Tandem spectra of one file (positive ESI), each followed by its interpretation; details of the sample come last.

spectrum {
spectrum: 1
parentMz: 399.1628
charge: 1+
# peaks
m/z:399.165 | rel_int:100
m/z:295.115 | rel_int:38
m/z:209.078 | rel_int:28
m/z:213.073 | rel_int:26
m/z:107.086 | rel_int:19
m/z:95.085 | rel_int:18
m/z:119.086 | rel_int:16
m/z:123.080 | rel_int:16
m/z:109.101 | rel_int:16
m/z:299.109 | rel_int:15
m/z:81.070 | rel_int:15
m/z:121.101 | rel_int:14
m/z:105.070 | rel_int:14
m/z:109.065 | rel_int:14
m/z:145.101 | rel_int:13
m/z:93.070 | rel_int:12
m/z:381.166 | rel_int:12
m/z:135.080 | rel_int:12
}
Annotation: Likely formula C17H28O9 ([M+Na]+, ion C17H28NaO9+). Elutes at 7.5 min.
Annotated peaks: 81.070 C6H9+ | 93.070 C7H9+ | 95.085 C7H11+ | 105.070 C8H9+ | 107.086 C8H11+ | 109.065 C7H9O+ | 109.101 C8H13+ | 119.086 C9H11+ | 209.078 C9H14NaO4+ | 213.073 C8H14NaO5+ | 295.115 C13H20NaO6+ | 299.109 C12H20NaO7+ | 399.165 C17H28NaO9+ (precursor)
Chance of each structure for C17H28O9 [M+Na]+: COC(=O)CC(C)OC(=O)CC(C)OC(=O)CC(C)OC(=O)CC(C)O (in silico), p=15% | something else, p=85%

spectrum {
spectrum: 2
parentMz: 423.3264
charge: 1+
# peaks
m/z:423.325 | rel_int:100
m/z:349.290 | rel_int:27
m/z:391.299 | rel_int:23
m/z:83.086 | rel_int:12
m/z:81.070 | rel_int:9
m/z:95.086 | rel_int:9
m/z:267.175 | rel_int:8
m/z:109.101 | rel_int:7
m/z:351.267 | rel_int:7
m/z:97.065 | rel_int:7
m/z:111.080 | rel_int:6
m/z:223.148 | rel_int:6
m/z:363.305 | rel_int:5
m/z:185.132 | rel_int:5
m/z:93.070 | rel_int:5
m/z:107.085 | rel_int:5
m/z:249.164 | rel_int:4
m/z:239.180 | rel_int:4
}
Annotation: Likely formula C29H46O4 ([M+H-2H2O]+, ion C29H43O2+). Likely class: Steroids and steroid derivatives. Elutes at 12.4 min.
Annotated peaks: 81.070 C6H9+ | 83.086 C6H11+ | 93.070 C7H9+ | 95.086 C7H11+ | 97.065 C6H9O+ | 107.085 C8H11+ | 109.101 C8H13+ | 111.080 C7H11O+ | 185.132 C14H17+ | 223.148 C17H19+ | 239.180 C18H23+ | 249.164 C19H21+ | 267.175 C19H23O+ | 351.267 C25H35O+ (C4H8O lost) | 363.305 C27H39+ (C2H4O2 lost) | 391.299 C28H39O+ (CH4O lost) | 423.325 C29H43O2+ (precursor)

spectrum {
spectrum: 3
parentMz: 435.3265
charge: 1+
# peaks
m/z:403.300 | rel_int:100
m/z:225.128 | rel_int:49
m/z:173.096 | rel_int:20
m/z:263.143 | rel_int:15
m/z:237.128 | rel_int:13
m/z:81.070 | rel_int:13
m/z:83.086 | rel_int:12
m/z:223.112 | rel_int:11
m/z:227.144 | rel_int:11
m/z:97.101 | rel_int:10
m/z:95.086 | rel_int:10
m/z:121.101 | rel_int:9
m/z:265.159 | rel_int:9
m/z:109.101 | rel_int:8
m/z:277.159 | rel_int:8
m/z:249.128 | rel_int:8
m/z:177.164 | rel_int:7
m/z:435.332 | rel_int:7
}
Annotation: Best ion formula, uncertain: C30H43O2+. Elutes at 12.8 min.
Annotated peaks: 81.070 C6H9+ | 83.086 C6H11+ | 95.086 C7H11+ | 97.101 C7H13+ | 109.101 C8H13+ | 173.096 C12H13O+ | 177.164 C13H21+ | 223.112 C16H15O+ | 225.128 C16H17O+ | 227.144 C16H19O+ | 237.128 C17H17O+ | 249.128 C18H17O+ | 263.143 C19H19O+ | 265.159 C19H21O+ | 277.159 C20H21O+ | 403.300 C29H39O+ (CH4O lost)

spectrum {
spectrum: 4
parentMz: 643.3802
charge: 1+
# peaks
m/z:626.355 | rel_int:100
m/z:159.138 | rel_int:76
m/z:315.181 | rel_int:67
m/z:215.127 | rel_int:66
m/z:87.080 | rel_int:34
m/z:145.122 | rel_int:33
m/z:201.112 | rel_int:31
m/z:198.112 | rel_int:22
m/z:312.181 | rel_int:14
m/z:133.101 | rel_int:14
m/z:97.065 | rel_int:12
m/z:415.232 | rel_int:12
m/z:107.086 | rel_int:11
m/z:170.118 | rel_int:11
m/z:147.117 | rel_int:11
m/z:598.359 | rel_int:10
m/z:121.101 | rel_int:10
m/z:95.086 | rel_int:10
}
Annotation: Mass differences fit NH3 to 626.355, CH3NO to 598.359. Formula candidates: C32H55N2O11+ (score 0.86, explains 93%). If C32H55N2O11+: peaks explained: 626.355 C32H52NO11+, 598.359 C31H52NO10+, 415.232 C21H35O8+, 315.181 C16H27O6+, 312.181 C16H26NO5+, 215.127 C11H19O4+, 201.112 C10H17O4+, 198.112 C10H16NO3+, 170.118 C9H16NO2+, 159.138 C9H19O2+, 147.117 C11H15+, 145.122 C8H17O2+, 107.086 C8H11+, 97.065 C6H9O+, 95.086 C7H11+, 87.080 C5H11O+. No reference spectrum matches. Elutes at 11.3 min.

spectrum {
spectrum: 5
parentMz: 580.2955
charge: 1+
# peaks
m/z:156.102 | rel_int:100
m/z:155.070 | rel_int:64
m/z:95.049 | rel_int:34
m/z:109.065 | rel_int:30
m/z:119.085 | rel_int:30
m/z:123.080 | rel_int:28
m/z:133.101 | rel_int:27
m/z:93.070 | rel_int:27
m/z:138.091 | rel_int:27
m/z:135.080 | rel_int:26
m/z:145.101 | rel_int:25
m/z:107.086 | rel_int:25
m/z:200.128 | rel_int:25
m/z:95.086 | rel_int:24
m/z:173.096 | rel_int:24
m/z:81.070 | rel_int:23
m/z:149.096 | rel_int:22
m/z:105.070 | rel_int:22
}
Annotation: Low-mass fragments fit 156.102 C8H14NO2+, 155.070 C8H11O3+, 149.096 C10H13O+, 138.091 C8H12NO+, 119.085 C9H11+, 109.065 C7H9O+, 107.086 C8H11+, 105.070 C8H9+, 95.086 C7H11+, 95.049 C6H7O+, 93.070 C7H9+, 81.070 C6H9+. Formula candidates: C26H46NO13+ (score 0.31, explains 100%). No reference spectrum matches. Elutes at 8.1 min.

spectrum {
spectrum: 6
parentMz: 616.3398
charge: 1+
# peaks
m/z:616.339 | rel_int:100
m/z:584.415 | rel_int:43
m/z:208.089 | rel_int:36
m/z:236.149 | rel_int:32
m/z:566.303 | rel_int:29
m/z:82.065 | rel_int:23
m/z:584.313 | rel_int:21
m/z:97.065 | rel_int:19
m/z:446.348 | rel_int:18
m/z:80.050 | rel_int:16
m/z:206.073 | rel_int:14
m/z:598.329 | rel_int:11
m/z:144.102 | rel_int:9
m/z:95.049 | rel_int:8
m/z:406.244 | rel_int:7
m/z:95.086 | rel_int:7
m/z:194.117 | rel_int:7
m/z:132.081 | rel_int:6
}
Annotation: Mass differences fit H2O to 598.329, CH4O to 584.313. Low-mass fragments fit 144.102 C7H14NO2+, 132.081 C9H10N+, 97.065 C6H9O+, 95.086 C7H11+, 95.049 C6H7O+, 82.065 C5H8N+, 80.050 C5H6N+. No formula scored well. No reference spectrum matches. Elutes at 10.5 min.

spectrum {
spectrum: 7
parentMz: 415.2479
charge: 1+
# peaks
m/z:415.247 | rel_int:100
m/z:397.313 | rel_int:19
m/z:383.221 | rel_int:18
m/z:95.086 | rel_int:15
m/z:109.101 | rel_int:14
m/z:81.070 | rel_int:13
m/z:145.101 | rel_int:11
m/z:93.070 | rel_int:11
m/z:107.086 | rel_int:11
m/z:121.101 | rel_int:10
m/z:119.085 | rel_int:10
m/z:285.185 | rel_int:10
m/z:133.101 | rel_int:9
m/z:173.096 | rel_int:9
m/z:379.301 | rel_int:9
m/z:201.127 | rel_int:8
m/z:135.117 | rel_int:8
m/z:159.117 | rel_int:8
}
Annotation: Best ion formula, uncertain: C25H35O5+. Elutes at 10.6 min.
Annotated peaks: 81.070 C6H9+ | 93.070 C7H9+ | 95.086 C7H11+ | 107.086 C8H11+ | 109.101 C8H13+ | 119.085 C9H11+ | 135.117 C10H15+ | 159.117 C12H15+ | 173.096 C12H13O+ | 201.127 C14H17O+ | 285.185 C19H25O2+ | 383.221 C24H31O4+ (CH4O lost) | 415.247 C25H35O5+ (precursor)

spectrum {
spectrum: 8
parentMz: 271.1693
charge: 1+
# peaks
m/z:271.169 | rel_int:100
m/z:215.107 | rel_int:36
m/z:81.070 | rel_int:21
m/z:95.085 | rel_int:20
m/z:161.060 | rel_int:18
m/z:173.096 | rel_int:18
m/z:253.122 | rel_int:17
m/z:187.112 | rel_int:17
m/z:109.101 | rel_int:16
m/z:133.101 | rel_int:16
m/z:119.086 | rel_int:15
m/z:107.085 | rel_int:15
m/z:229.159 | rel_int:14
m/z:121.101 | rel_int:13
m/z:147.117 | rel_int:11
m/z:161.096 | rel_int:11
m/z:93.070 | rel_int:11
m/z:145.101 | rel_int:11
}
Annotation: Ion formula C18H23O2+; adduct and structure open. A better scan would help confirm this. Elutes at 8.9 min.
Annotated peaks: 81.070 C6H9+ | 93.070 C7H9+ | 95.085 C7H11+ | 107.085 C8H11+ | 109.101 C8H13+ | 119.086 C9H11+ | 147.117 C11H15+ | 161.060 C10H9O2+ | 161.096 C11H13O+ | 173.096 C12H13O+ (C6H10O lost) | 187.112 C13H15O+ (C5H8O lost) | 215.107 C14H15O2+ (C4H8 lost) | 229.159 C16H21O+ (C2H2O lost) | 271.169 C18H23O2+ (precursor)

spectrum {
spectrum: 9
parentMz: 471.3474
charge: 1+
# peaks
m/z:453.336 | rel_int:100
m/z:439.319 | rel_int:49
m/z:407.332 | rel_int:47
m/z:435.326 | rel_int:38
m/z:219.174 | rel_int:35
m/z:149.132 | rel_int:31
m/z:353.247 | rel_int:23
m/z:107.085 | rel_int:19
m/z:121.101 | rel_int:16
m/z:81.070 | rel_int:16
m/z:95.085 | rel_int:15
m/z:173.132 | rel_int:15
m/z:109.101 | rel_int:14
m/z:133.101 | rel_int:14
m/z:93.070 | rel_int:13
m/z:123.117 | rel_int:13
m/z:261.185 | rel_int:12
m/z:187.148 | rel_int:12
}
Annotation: Ion formula C30H47O4+; adduct and structure open. Elutes at 11.8 min.
Annotated peaks: 81.070 C6H9+ | 93.070 C7H9+ | 95.085 C7H11+ | 107.085 C8H11+ | 109.101 C8H13+ | 123.117 C9H15+ | 149.132 C11H17+ | 173.132 C13H17+ | 187.148 C14H19+ | 219.174 C15H23O+ | 261.185 C17H25O2+ | 353.247 C24H33O2+ | 407.332 C29H43O+ (CH2O2 + H2O lost) | 435.326 C30H43O2+ (2 H2O lost) | 453.336 C30H45O3+ (H2O lost)
Chance of each structure: Asiatic Acid, CC1CCC2(C(=O)O)CCC3(C)C(=CCC4C5(C)CC(O)C(O)C(C)(CO)C5CCC43C)C2C1C as [M+H-H2O]+, p=30% | C=C(C)C1CCC2(C(=O)O)CCC3(C)C(CCC4C5(C)CCC(=O)C(C)(C)C5C(O)CC43C)C12 as [M+H]+, p=12% | Virgatic acid, CC1(C)CCC2(C(=O)O)CCC3(C)C(=CCC4C5(C)C(=O)CC(O)C(C)(C)C5CCC43C)C2C1 as [M+H]+, p=4% | something else, p=54%

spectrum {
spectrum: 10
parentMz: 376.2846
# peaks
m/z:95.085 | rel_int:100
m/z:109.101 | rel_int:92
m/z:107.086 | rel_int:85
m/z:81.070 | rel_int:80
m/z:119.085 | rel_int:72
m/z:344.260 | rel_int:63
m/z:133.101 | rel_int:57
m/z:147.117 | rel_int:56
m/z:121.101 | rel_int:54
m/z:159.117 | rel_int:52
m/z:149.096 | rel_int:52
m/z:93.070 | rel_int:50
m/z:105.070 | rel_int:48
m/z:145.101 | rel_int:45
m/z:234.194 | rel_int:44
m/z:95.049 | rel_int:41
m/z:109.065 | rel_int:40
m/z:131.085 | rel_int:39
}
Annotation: Likely formula C23H34O3 ([M+NH4]+, ion C23H38NO3+). Elutes at 10.8 min.
Annotated peaks: 81.070 C6H9+ | 93.070 C7H9+ | 95.049 C6H7O+ | 95.085 C7H11+ | 105.070 C8H9+ | 107.086 C8H11+ | 109.065 C7H9O+ | 109.101 C8H13+ | 119.085 C9H11+ | 131.085 C10H11+ | 147.117 C11H15+ | 149.096 C10H13O+ | 159.117 C12H15+

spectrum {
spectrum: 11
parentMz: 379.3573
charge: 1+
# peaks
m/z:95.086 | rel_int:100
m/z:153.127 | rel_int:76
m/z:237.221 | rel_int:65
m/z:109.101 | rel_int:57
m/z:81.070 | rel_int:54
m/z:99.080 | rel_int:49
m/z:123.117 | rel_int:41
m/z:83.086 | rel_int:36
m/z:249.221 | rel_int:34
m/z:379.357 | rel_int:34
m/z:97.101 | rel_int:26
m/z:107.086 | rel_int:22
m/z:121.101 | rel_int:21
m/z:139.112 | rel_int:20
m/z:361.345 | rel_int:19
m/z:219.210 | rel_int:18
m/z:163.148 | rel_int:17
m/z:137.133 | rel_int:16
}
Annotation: Tentatively the lipid FA 25:2 (C25H46O2, [M+H]+). Elutes at 11.7 min.
Annotated peaks: 81.070 C6H9+ | 83.086 C6H11+ | 95.086 C7H11+ | 97.101 C7H13+ | 99.080 C6H11O+ | 107.086 C8H11+ | 109.101 C8H13+ | 123.117 C9H15+ | 137.133 C10H17+ | 139.112 C9H15O+ | 153.127 C10H17O+ | 163.148 C12H19+ | 219.210 C16H27+ | 237.221 C16H29O+ | 249.221 C17H29O+ | 361.345 C25H45O+ (H2O lost) | 379.357 C25H47O2+ (precursor)

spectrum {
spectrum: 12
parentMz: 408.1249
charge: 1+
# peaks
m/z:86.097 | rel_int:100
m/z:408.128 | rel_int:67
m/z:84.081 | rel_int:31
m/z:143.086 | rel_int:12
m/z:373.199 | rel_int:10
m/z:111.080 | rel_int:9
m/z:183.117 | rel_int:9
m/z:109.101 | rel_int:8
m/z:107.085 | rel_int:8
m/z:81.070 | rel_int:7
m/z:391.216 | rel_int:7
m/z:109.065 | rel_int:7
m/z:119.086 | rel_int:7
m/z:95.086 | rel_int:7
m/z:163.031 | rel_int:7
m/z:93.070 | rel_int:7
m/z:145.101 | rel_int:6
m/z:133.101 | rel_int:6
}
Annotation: Formula candidates: C14H22N3O11+ (score 0.75, explains 87%). If right, neutral C14H21N3O11, [M+H]+. If C14H22N3O11+: fragments: 143.086 C11H11+, 119.086 C9H11+, 111.080 C7H11O+, 109.101 C8H13+, 109.065 C7H9O+, 107.085 C8H11+, 95.086 C7H11+, 93.070 C7H9+, 86.097 C5H12N+, 84.081 C5H10N+, 81.070 C6H9+. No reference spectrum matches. Elutes at 8.9 min.

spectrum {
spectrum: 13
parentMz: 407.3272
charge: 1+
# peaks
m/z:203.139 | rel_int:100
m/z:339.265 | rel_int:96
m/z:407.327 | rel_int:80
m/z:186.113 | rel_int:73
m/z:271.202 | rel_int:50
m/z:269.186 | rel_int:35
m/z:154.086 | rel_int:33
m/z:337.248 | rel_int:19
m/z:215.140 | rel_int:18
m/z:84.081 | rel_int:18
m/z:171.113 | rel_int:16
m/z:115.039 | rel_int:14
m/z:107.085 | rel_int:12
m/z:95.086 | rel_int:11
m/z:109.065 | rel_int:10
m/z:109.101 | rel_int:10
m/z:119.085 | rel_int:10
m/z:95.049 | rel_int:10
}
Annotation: Best ion formula, uncertain: C24H43N2O3+. Elutes at 7.4 min.
Annotated peaks: 84.081 C5H10N+ | 95.049 C6H7O+ | 95.086 C7H11+ | 107.085 C8H11+ | 109.065 C7H9O+ | 109.101 C8H13+ | 115.039 C5H7O3+ | 119.085 C9H11+ | 154.086 C8H12NO2+ | 171.113 C8H15N2O2+ | 186.113 C9H16NO3+ | 203.139 C9H19N2O3+ | 269.186 C14H25N2O3+ | 271.202 C14H27N2O3+ | 337.248 C19H33N2O3+ (C5H10 lost) | 339.265 C19H35N2O3+ (C5H8 lost) | 407.327 C24H43N2O3+ (precursor)

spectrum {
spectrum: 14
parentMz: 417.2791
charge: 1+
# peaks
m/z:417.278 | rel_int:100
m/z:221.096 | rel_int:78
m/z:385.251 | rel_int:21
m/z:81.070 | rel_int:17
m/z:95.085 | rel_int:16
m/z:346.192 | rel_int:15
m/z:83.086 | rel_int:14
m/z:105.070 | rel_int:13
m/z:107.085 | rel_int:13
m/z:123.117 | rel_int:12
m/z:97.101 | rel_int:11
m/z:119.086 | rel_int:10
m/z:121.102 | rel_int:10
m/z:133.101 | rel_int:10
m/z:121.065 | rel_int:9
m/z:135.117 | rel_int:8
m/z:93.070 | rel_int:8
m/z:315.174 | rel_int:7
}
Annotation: Formula candidates: C29H37O2+ (score 0.80, explains 86%). If C29H37O2+: main product ions: 315.174 C23H23O+, 221.096 C16H13O+, 135.117 C10H15+, 123.117 C9H15+, 121.065 C8H9O+, 119.086 C9H11+, 107.085 C8H11+, 105.070 C8H9+, 97.101 C7H13+, 95.085 C7H11+, 93.070 C7H9+, 83.086 C6H11+, 81.070 C6H9+. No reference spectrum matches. Elutes at 11.7 min.

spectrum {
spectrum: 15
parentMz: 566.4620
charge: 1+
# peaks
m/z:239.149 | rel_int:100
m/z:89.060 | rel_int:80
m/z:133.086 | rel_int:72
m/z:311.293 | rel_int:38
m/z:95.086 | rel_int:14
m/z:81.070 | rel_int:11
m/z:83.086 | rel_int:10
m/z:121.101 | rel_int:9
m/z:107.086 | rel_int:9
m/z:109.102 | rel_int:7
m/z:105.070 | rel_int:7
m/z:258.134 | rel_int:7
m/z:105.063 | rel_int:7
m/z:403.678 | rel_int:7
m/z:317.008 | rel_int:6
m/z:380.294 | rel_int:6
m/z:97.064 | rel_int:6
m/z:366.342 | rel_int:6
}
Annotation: Likely formula C30H60O8 ([M+NH4]+, ion C30H64NO8+). Elutes at 12.0 min.
Annotated peaks: 81.070 C6H9+ | 83.086 C6H11+ | 95.086 C7H11+ | 97.064 C6H9O+ | 105.070 C8H9+ | 107.086 C8H11+ | 109.102 C8H13+ | 239.149 C10H23O6+ | 258.134 C12H20NO5+

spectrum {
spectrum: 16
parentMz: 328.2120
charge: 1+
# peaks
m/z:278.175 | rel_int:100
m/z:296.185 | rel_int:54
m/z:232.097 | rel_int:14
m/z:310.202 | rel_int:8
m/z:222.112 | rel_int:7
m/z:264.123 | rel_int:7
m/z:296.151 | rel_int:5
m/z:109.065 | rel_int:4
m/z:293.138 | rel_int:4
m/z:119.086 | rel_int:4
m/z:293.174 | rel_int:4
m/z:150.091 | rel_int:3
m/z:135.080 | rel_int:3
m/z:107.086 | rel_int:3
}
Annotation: Best ion formula, uncertain: C17H30NO5+. Elutes at 6.9 min.
Annotated peaks: 109.065 C7H9O+ | 119.086 C9H11+ | 278.175 C16H24NO3+ (CH6O2 lost) | 296.185 C16H26NO4+ (CH4O lost) | 310.202 C17H28NO4+ (H2O lost)

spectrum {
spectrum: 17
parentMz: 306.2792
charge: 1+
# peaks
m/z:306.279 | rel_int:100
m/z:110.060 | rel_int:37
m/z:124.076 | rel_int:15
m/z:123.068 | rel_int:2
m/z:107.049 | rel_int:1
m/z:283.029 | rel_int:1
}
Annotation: Tentatively 4-(tetradecylamino)phenol, CCCCCCCCCCCCCCNc1ccc(O)cc1 or a related isomer (C20H35NO, [M+H]+). Elutes at 11.5 min.
Annotated peaks: 110.060 C6H8NO+ | 124.076 C7H10NO+ | 306.279 C20H36NO+ (precursor)
Chance of each structure for C20H35NO [M+H]+: 4-(tetradecylamino)phenol, CCCCCCCCCCCCCCNc1ccc(O)cc1, p=61% | CCCCCCCCCCCCCNc1ccc(OC)cc1, p=9% | 4-(12-methyltridecylamino)phenol, CC(C)CCCCCCCCCCCNc1ccc(O)cc1, p=8% | something else, p=22%

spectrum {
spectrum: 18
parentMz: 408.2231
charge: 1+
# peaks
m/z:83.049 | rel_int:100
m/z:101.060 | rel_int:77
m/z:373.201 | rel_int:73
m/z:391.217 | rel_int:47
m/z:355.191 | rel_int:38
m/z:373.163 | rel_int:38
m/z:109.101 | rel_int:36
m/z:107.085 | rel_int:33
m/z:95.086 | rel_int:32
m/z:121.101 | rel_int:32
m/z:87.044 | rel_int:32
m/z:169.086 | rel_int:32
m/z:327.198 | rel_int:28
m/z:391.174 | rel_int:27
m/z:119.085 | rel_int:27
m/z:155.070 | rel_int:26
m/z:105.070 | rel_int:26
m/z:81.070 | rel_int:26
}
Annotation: Likely formula C18H30O9 ([M+NH4]+, ion C18H34NO9+). Likely class: Carboxylic acids and derivatives. A better scan would help confirm this. Elutes at 8.3 min.
Annotated peaks: 81.070 C6H9+ | 83.049 C5H7O+ | 87.044 C4H7O2+ | 95.086 C7H11+ | 101.060 C5H9O2+ | 105.070 C8H9+ | 107.085 C8H11+ | 109.101 C8H13+ | 119.085 C9H11+ | 155.070 C8H11O3+ | 169.086 C9H13O3+

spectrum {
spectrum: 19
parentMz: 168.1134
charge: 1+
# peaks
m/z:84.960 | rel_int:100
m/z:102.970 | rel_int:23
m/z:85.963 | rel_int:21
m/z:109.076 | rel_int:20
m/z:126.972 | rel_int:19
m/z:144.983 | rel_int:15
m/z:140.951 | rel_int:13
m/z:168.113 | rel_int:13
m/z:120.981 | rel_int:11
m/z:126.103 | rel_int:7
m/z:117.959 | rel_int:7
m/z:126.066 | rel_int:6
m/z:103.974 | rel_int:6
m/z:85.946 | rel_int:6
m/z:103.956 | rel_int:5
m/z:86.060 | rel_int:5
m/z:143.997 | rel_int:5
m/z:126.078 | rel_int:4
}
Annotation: Best ion formula, uncertain: C8H14N3O+. Some main peaks are unassigned, so the spectrum may be mixed. Elutes at 13.1 min.

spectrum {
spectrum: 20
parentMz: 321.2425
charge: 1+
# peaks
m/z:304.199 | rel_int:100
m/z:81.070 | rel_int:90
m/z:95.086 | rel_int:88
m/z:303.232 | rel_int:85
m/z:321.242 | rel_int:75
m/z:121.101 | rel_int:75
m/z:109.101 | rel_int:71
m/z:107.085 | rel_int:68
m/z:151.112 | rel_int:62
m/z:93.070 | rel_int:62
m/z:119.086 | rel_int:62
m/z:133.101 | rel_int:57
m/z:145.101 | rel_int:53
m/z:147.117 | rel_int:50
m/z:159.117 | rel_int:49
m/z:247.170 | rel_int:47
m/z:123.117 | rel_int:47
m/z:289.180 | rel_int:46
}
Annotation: Likely formula C20H32O3 ([M+H]+, ion C20H33O3+). Elutes at 10.5 min.
Annotated peaks: 81.070 C6H9+ | 93.070 C7H9+ | 95.086 C7H11+ | 107.085 C8H11+ | 109.101 C8H13+ | 119.086 C9H11+ | 123.117 C9H15+ | 147.117 C11H15+ | 151.112 C10H15O+ | 159.117 C12H15+ | 247.170 C16H23O2+ (C4H10O lost) | 303.232 C20H31O2+ (H2O lost) | 321.242 C20H33O3+ (precursor)
Chance of each structure for C20H32O3 [M+H]+: 6-Oxocativic acid, CC1=CC(=O)C2C(C)(C)CCCC2(C)C1CCC(C)CC(=O)O, p=20% | Isocupressic acid, C=C1CCC2C(C)(C(=O)O)CCCC2(C)C1CCC(C)=CCO, p=6% | CC1(O)CC23CCC4C(C)(C(=O)O)CCCC4(C)C2CCC1C3, p=4% | something else, p=70%

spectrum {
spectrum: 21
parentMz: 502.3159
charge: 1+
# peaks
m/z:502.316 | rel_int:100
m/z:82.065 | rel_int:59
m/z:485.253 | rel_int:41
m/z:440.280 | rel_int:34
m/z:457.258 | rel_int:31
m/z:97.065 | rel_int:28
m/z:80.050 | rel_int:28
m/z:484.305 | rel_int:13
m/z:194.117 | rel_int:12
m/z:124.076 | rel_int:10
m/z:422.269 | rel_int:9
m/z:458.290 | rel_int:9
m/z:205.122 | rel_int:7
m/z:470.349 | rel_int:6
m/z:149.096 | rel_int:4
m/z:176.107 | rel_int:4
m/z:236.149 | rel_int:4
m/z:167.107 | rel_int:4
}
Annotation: Ion formula C29H44NO6+; adduct and structure open. A better scan would help confirm this. Elutes at 9.8 min.
Annotated peaks: 80.050 C5H6N+ | 82.065 C5H8N+ | 97.065 C6H9O+ | 124.076 C7H10NO+ | 149.096 C10H13O+ | 167.107 C10H15O2+ | 176.107 C11H14NO+ | 194.117 C11H16NO2+ | 205.122 C13H17O2+ | 236.149 C10H22NO5+ | 422.269 C27H36NO3+ (C2H8O3 lost) | 440.280 C27H38NO4+ (C2H6O2 lost) | 457.258 C27H37O6+ (C2H7N lost) | 458.290 C27H40NO5+ (C2H4O lost) | 484.305 C29H42NO5+ (H2O lost) | 502.316 C29H44NO6+ (precursor)

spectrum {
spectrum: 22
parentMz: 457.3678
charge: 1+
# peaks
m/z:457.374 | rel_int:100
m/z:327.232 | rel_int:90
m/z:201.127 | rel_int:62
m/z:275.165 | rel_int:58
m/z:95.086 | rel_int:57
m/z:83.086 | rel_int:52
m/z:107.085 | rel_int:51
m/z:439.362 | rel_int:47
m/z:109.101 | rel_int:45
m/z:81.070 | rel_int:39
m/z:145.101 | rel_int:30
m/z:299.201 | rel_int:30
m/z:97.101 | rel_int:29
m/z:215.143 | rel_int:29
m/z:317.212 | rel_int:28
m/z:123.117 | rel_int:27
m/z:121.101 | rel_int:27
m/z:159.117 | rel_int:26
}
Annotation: Formula candidates: C30H49O3+ (score 0.86, explains 94%). If C30H49O3+: peaks explained: 327.232 C22H31O2+, 317.212 C20H29O3+, 299.201 C20H27O2+, 275.165 C17H23O3+, 215.143 C15H19O+, 201.127 C14H17O+, 159.117 C12H15+, 123.117 C9H15+, 109.101 C8H13+, 107.085 C8H11+, 97.101 C7H13+, 95.086 C7H11+, 83.086 C6H11+, 81.070 C6H9+. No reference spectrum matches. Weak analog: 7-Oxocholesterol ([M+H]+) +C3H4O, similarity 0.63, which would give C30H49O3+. Elutes at 11.4 min.

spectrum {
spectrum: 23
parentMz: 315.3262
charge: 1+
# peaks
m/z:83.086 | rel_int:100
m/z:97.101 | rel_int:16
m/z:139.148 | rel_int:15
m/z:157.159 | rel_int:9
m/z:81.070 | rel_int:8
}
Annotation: Likely formula C20H42O2 ([M+H]+, ion C20H43O2+). Elutes at 11.7 min.
Annotated peaks: 81.070 C6H9+ | 83.086 C6H11+ | 97.101 C7H13+ | 139.148 C10H19+ | 157.159 C10H21O+

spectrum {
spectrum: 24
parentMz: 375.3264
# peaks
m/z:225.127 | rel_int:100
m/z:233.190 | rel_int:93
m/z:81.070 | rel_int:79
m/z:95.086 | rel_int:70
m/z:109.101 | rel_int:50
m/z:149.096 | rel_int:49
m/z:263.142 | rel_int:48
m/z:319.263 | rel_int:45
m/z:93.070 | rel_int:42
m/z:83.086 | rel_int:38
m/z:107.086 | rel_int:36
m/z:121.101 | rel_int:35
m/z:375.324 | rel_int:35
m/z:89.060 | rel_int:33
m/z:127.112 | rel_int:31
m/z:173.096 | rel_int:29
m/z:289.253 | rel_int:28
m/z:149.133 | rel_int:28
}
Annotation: Best ion formula, uncertain: C25H43O2+. Elutes at 12.0 min.
Annotated peaks: 81.070 C6H9+ | 83.086 C6H11+ | 93.070 C7H9+ | 95.086 C7H11+ | 107.086 C8H11+ | 109.101 C8H13+ | 127.112 C8H15O+ | 149.096 C10H13O+ | 149.133 C11H17+ | 173.096 C12H13O+ | 233.190 C16H25O+ | 289.253 C20H33O+ (C5H10O lost) | 319.263 C21H35O2+ (C4H8 lost) | 375.324 C25H43O2+ (precursor)

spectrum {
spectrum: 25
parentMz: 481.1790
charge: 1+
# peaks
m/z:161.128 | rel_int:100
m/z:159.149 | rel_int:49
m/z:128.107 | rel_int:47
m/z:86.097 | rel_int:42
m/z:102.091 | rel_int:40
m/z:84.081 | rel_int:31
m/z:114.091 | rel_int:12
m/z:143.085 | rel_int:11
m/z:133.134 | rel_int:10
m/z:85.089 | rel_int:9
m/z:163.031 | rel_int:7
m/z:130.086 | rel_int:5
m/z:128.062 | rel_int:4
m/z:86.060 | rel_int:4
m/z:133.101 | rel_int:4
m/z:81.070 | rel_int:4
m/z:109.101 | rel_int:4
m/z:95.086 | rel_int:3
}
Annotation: Low-mass fragments fit 161.128 C7H17N2O2+, 159.149 C8H19N2O+, 143.085 C11H11+, 133.134 C6H17N2O+, 130.086 C6H12NO2+, 128.107 C7H14NO+, 114.091 C6H12NO+, 102.091 C5H12NO+, 86.097 C5H12N+, 84.081 C5H10N+. Often a marker: 86.097 (leucine or isoleucine immonium), 84.081 (lysine or pipecolate immonium); isomers are possible. Formula candidates: C26H29N2O5S+ (score 0.49, explains 94%). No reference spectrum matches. Elutes at 8.5 min.

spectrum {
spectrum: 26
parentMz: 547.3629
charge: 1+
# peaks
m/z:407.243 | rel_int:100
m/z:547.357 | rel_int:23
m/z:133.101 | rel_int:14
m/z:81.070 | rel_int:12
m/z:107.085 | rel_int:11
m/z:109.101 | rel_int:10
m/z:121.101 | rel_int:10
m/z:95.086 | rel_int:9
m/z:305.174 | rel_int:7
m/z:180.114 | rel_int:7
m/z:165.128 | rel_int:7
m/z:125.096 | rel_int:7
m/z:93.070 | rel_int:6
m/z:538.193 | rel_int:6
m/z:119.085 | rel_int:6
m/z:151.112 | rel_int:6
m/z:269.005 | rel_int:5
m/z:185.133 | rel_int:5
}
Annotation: Best ion formula, uncertain: C27H56KO8+. Another ion of the same compound would help confirm this. Elutes at 11.1 min.

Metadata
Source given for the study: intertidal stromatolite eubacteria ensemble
MS platform: Q Exactive
Run details: site: S7; material: pool water (dissolved organic matter); setting: stromatolite barrage pool; method: C18 reverse phase, positive ESI, Q Exactive
Data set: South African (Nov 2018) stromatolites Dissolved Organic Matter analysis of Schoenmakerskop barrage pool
